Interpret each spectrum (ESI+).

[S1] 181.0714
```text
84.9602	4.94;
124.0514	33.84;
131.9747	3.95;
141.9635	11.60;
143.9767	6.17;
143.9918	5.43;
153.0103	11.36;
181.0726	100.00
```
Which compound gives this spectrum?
Composition C7H9N4O2+; not identified further. This scan alone may not settle the call. Elutes at 110 s.

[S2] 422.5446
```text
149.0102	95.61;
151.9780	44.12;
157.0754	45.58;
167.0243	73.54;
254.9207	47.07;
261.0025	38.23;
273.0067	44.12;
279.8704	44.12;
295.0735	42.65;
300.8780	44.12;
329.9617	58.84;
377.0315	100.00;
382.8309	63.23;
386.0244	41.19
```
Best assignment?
By mass alone: 157.0754 C10H9N2+. No formula scored well. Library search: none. Elutes at 36 s.

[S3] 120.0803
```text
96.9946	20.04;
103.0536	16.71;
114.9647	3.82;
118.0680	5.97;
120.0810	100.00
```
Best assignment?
Best ion formula, uncertain: C8H10N+. Elutes at 43 s.

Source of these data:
Organism: Homo sapiens
MS platform: maXis impact HD
Sample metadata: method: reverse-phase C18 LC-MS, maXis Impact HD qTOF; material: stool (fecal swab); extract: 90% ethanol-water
Title: American Gut Phase 1 - Metabolomics
